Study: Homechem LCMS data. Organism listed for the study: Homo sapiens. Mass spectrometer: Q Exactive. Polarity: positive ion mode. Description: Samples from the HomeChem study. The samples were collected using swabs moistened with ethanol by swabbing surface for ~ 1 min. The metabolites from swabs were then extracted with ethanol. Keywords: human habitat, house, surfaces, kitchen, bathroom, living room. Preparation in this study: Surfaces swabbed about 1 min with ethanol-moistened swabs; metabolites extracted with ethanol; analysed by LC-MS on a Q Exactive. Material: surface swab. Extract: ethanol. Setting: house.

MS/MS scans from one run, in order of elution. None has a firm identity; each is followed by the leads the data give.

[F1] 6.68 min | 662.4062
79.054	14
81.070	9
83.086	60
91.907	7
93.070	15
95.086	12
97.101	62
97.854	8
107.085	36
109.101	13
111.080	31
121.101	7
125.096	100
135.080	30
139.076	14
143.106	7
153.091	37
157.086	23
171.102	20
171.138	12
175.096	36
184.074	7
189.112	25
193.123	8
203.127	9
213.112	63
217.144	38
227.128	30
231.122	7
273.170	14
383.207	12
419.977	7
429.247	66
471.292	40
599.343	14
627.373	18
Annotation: Low-mass fragments fit 171.138 C10H19O2+, 171.102 C9H15O3+, 157.086 C8H13O3+, 139.076 C8H11O2+, 111.080 C7H11O+, 109.101 C8H13+, 107.085 C8H11+, 97.101 C7H13+, 95.086 C7H11+, 93.070 C7H9+, 83.086 C6H11+, 81.070 C6H9+, 79.054 C6H7+. No confident formula. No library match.

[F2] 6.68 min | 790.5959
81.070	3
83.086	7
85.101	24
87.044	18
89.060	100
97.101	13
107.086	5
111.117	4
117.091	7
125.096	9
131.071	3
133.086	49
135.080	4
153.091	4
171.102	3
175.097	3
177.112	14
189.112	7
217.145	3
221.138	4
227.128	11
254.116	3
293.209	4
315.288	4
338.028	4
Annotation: Low-mass fragments fit 133.086 C6H13O3+, 117.091 C6H13O2+, 107.086 C8H11+, 97.101 C7H13+, 89.060 C4H9O2+, 87.044 C4H7O2+, 85.101 C6H13+, 83.086 C6H11+. No confident formula. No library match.

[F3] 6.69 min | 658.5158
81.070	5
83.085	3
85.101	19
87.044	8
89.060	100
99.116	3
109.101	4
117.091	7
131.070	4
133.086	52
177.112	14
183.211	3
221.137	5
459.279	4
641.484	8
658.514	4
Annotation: Low-mass fragments fit 133.086 C6H13O3+, 117.091 C6H13O2+, 89.060 C4H9O2+, 87.044 C4H7O2+, 85.101 C6H13+, 81.070 C6H9+. No confident formula. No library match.

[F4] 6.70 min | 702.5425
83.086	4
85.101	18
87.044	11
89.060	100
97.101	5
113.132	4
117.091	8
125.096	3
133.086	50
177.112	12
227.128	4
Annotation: Low-mass fragments fit 133.086 C6H13O3+, 117.091 C6H13O2+, 97.101 C7H13+, 89.060 C4H9O2+, 87.044 C4H7O2+, 85.101 C6H13+. No confident formula. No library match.

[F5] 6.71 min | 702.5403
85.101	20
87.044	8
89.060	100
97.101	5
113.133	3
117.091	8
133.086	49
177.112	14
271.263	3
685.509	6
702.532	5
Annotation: Likely formula C35H72O12 ([M+NH4]+, ion C35H76NO12+). Confidence 0.80.
Peak assignments: m/z 85.101 C6H13+ | m/z 87.044 C4H7O2+ | m/z 89.060 C4H9O2+ | m/z 97.101 C7H13+ | m/z 117.091 C6H13O2+ | m/z 133.086 C6H13O3+ | m/z 177.112 C8H17O4+ | m/z 685.509 C35H73O12+ loss of NH3 | m/z 702.532 C35H76NO12+ (precursor)
Possible structures for C35H72O12 [M+NH4]+ (probability): CCCCCCCCCCCCCOCCOCCOCCOCCOCCOCCOCCOCCOCCOCCOCCO: 47% | CC(C)CCCCCCCCCCOCCOCCOCCOCCOCCOCCOCCOCCOCCOCCOCCO: 4% | none of these: 49%

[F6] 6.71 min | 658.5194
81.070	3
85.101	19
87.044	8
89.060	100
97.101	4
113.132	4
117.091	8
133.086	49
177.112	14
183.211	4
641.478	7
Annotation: Low-mass fragments fit 133.086 C6H13O3+, 117.091 C6H13O2+, 89.060 C4H9O2+, 87.044 C4H7O2+, 85.101 C6H13+. No confident formula. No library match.

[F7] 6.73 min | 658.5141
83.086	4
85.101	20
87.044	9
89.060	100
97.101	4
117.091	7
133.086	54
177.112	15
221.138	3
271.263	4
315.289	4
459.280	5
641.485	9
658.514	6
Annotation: [M+NH4]+ of C33H68O11; a weak lead is C13-Alcohol-10-ethoxylate, CCCCCCCCCCCCCOCCOCCOCCOCCOCCOCCOCCOCCOCCOCCO or something close to it. Confidence 0.52.
Peak assignments: m/z 85.101 C6H13+ | m/z 87.044 C4H7O2+ | m/z 89.060 C4H9O2+ | m/z 97.101 C7H13+ | m/z 117.091 C6H13O2+ | m/z 133.086 C6H13O3+ | m/z 177.112 C8H17O4+ | m/z 271.263 C17H35O2+ | m/z 459.280 C20H43O11+ | m/z 641.485 C33H69O11+ loss of NH3 | m/z 658.514 C33H72NO11+ (precursor)
Possible structures for C33H68O11 [M+NH4]+ (probability): C13-Alcohol-10-ethoxylate, CCCCCCCCCCCCCOCCOCCOCCOCCOCCOCCOCCOCCOCCOCCO: 41% | CC(C)CCCCCCCCCCOCCOCCOCCOCCOCCOCCOCCOCCOCCOCCO: 5% | none of these: 54%

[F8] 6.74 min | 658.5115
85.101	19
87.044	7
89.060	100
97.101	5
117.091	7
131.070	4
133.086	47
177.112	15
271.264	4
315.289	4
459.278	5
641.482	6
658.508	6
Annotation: [M+NH4]+ of C33H68O11; a weak lead is C13-Alcohol-10-ethoxylate, CCCCCCCCCCCCCOCCOCCOCCOCCOCCOCCOCCOCCOCCOCCO or something close to it. Confidence 0.52.
Peak assignments: m/z 85.101 C6H13+ | m/z 87.044 C4H7O2+ | m/z 89.060 C4H9O2+ | m/z 97.101 C7H13+ | m/z 117.091 C6H13O2+ | m/z 133.086 C6H13O3+ | m/z 177.112 C8H17O4+ | m/z 271.264 C17H35O2+ | m/z 641.482 C33H69O11+ loss of NH3 | m/z 658.508 C33H72NO11+ (precursor)
Possible structures for C33H68O11 [M+NH4]+ (probability): C13-Alcohol-10-ethoxylate, CCCCCCCCCCCCCOCCOCCOCCOCCOCCOCCOCCOCCOCCOCCO: 41% | CC(C)CCCCCCCCCCOCCOCCOCCOCCOCCOCCOCCOCCOCCOCCO: 5% | none of these: 54%

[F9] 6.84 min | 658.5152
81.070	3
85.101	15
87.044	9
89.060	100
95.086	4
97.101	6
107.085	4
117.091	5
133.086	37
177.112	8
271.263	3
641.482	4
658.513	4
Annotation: Low-mass fragments fit 133.086 C6H13O3+, 117.091 C6H13O2+, 97.101 C7H13+, 89.060 C4H9O2+, 87.044 C4H7O2+, 85.101 C6H13+. No confident formula. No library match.

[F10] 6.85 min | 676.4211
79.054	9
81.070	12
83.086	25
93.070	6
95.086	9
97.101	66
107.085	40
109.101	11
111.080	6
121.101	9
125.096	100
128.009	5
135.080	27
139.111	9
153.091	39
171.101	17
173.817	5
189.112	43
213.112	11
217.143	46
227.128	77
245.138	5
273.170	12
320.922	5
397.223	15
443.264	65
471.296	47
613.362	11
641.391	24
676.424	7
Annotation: Low-mass fragments fit 171.101 C9H15O3+, 111.080 C7H11O+, 109.101 C8H13+, 107.085 C8H11+, 97.101 C7H13+, 95.086 C7H11+, 93.070 C7H9+, 83.086 C6H11+, 81.070 C6H9+, 79.054 C6H7+. No confident formula. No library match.

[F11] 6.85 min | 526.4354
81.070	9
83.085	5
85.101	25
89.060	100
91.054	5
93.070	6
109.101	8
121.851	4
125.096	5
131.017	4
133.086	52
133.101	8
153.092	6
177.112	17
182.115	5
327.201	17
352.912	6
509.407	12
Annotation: Low-mass fragments fit 133.101 C10H13+, 133.086 C6H13O3+, 109.101 C8H13+, 93.070 C7H9+, 89.060 C4H9O2+, 85.101 C6H13+, 83.085 C6H11+, 81.070 C6H9+. No confident formula. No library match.

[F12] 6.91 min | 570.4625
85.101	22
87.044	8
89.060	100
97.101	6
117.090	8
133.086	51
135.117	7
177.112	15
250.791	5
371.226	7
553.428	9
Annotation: Low-mass fragments fit 135.117 C10H15+, 133.086 C6H13O3+, 97.101 C7H13+, 89.060 C4H9O2+, 87.044 C4H7O2+, 85.101 C6H13+. No confident formula. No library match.

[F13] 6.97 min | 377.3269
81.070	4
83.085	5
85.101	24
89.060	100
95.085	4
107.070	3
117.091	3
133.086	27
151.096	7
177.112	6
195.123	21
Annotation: [M+H]+ of C21H44O5; a weak lead is 2-[2-[2-(2-tridecoxyethoxy)ethoxy]ethoxy]ethanol, CCCCCCCCCCCCCOCCOCCOCCOCCO or something close to it. Likely class: Organooxygen compounds. Confidence 0.62.
Peak assignments: m/z 83.085 C6H11+ | m/z 85.101 C6H13+ | m/z 151.096 C6H15O4+ | m/z 195.123 C8H19O5+
Possible structures for C21H44O5 [M+H]+ (probability): 2-[2-[2-(2-tridecoxyethoxy)ethoxy]ethoxy]ethanol, CCCCCCCCCCCCCOCCOCCOCCOCCO: 62% | none of these: 38%

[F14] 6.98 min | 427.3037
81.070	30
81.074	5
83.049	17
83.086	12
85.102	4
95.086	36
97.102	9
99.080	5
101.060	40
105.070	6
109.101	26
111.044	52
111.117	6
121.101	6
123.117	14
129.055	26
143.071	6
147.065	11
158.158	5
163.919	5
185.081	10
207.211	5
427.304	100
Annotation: Tentative composition C22H44NaO6+. Another ion of the same compound would help confirm this. Confidence 0.69.
Peak assignments: m/z 81.070 C6H9+ | m/z 83.049 C5H7O+ | m/z 83.086 C6H11+ | m/z 85.102 C6H13+ | m/z 95.086 C7H11+ | m/z 97.102 C7H13+ | m/z 99.080 C6H11O+ | m/z 101.060 C5H9O2+ | m/z 105.070 C8H9+ | m/z 109.101 C8H13+ | m/z 111.044 C6H7O2+ | m/z 111.117 C8H15+ | m/z 123.117 C9H15+ | m/z 129.055 C6H9O3+ | m/z 143.071 C7H11O3+ | m/z 147.065 C6H11O4+ | m/z 185.081 C9H13O4+ | m/z 207.211 C15H27+ | m/z 427.304 C22H44NaO6+ (precursor)

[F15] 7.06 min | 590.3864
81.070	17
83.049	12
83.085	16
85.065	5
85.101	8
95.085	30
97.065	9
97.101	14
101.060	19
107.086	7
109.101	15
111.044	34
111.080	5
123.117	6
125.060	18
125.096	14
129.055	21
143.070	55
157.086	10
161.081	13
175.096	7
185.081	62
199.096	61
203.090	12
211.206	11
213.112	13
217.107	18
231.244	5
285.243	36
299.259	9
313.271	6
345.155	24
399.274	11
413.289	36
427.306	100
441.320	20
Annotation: Tentative composition C30H56NO10+. Confidence 0.51.
Peak assignments: m/z 81.070 C6H9+ | m/z 83.049 C5H7O+ | m/z 83.085 C6H11+ | m/z 85.065 C5H9O+ | m/z 85.101 C6H13+ | m/z 95.085 C7H11+ | m/z 97.065 C6H9O+ | m/z 97.101 C7H13+ | m/z 101.060 C5H9O2+ | m/z 107.086 C8H11+ | m/z 109.101 C8H13+ | m/z 111.044 C6H7O2+ | m/z 111.080 C7H11O+ | m/z 123.117 C9H15+ | m/z 125.060 C7H9O2+ | m/z 129.055 C6H9O3+ | m/z 143.070 C7H11O3+ | m/z 157.086 C8H13O3+ | m/z 161.081 C7H13O4+ | m/z 175.096 C8H15O4+ | m/z 185.081 C9H13O4+ | m/z 199.096 C10H15O4+ | m/z 203.090 C9H15O5+ | m/z 211.206 C14H27O+ | m/z 213.112 C11H17O4+ | m/z 217.107 C10H17O5+ | m/z 285.243 C17H33O3+ | m/z 299.259 C18H35O3+ | m/z 345.155 C16H25O8+ | m/z 399.274 C22H39O6+ | m/z 413.289 C23H41O6+ | m/z 427.306 C24H43O6+ | m/z 441.320 C25H45O6+

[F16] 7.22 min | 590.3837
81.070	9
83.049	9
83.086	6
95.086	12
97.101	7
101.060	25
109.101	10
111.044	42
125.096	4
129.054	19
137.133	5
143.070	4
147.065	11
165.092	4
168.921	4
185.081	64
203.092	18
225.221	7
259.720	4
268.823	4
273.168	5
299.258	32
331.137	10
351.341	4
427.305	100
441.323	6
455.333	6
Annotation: Low-mass fragments fit 137.133 C10H17+, 129.054 C6H9O3+, 111.044 C6H7O2+, 109.101 C8H13+, 101.060 C5H9O2+, 97.101 C7H13+, 95.086 C7H11+, 83.086 C6H11+, 83.049 C5H7O+, 81.070 C6H9+. No confident formula. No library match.
